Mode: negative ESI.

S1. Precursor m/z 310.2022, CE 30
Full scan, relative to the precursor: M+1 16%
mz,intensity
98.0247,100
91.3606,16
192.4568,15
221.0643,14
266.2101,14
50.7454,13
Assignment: Ion formula probably C17H28NO4-. Estimated probability 0.76. tR 21.9 min.
Annotated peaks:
  98.0247: C4H4NO2-

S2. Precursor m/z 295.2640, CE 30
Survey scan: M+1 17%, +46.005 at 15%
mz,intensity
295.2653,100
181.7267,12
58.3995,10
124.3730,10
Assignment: Ion formula probably C19H35O2-. This scan alone may not settle the call. tR 21.9 min.

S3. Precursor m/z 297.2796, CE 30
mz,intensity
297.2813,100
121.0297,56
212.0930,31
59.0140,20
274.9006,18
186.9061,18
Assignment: Ion formula probably C19H37O2-. The spectrum may be mixed. tR 21.8 min.

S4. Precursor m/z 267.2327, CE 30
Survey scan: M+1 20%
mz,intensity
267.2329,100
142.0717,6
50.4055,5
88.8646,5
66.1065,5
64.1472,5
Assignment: Ion formula probably C17H31O2-. This scan alone may not settle the call. tR 21.8 min.

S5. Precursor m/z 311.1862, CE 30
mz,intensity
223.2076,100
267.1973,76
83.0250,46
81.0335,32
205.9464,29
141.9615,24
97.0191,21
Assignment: Ion formula C17H27O5-; adduct and structure open. This scan alone may not settle the call. Estimated probability 0.93. The spectrum may be mixed. tR 21.8 min.
Annotated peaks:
  267.1973: C16H27O3- loss of CO2
  223.2076: C15H27O- loss of C2O4

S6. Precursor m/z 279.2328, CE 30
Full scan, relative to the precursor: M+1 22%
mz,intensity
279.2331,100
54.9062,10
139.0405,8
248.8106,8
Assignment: Ion formula C18H31O2-; adduct and structure open. This scan alone may not settle the call. tR 21.8 min.

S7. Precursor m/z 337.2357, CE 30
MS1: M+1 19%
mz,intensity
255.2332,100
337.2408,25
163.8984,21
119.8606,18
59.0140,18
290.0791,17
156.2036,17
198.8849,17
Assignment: Ion formula probably C18H34NaO4-. Another ion of the same compound would help confirm this. Estimated probability 0.86. tR 21.8 min.
Annotated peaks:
  255.2332: C16H31O2- loss of C2H3NaO2
  59.0140: C2H3O2-

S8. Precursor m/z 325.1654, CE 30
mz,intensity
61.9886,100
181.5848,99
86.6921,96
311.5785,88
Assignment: Ion formula probably C17H25O6-. This scan alone may not settle the call. Much of the strong signal is not assigned to this ion. The spectrum may be mixed. tR 21.9 min.

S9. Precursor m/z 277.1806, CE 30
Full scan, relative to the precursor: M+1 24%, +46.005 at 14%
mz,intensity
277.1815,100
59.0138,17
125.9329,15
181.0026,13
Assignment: Ion formula probably C17H25O3-. tR 21.8 min.

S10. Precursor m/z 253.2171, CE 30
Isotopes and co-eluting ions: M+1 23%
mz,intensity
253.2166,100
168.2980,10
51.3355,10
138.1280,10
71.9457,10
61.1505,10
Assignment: Ion formula probably C16H29O2-. This scan alone may not settle the call. tR 21.9 min.

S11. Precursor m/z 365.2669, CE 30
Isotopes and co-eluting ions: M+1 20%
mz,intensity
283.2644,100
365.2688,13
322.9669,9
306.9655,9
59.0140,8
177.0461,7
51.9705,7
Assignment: Ion formula probably C20H38NaO4-. Another ion of the same compound would help confirm this. Estimated probability 0.86. tR 21.9 min.
Annotated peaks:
  365.2688: C20H38NaO4- precursor
  283.2644: C18H35O2- loss of C2H3NaO2
  59.0140: C2H3O2-

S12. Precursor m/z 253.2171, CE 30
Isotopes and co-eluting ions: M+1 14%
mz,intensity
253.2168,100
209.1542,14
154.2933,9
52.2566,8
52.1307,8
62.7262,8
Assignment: Ion formula C16H29O2-; adduct and structure open. This scan alone may not settle the call. tR 21.8 min.

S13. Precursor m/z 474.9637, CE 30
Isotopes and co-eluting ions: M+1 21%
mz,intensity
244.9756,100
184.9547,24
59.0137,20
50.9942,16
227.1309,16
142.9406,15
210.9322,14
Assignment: Reads as inorganic or metal-containing ion. This scan alone may not settle the call. Estimated probability 0.78. tR 21.8 min.

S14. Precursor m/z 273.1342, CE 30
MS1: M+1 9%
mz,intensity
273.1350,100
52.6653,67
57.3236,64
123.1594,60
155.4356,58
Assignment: Ion formula probably C13H21O6-. This scan alone may not settle the call. Much of the strong signal is not assigned to this ion. tR 21.9 min.

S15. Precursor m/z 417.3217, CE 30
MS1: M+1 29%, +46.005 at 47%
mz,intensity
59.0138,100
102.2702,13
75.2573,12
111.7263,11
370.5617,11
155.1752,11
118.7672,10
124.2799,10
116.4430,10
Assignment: Ion formula C23H45O6-; adduct and structure open. This scan alone may not settle the call. Estimated probability 0.95. tR 21.9 min.
Annotated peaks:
  59.0138: C2H3O2-

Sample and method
Organism: Caenorhabditis elegans
Mass spectrometer: Thermo Orbitrap ID-X Tribrid
Medium: NGM plates with OP50, 51 mM NaCl
Time: day 1 adult
Method: negative mode lipidomics, C18
Genotype: wild type
Material: whole worms (day 1 adults)
Sample: sample source: C.Elegans tissue
Project: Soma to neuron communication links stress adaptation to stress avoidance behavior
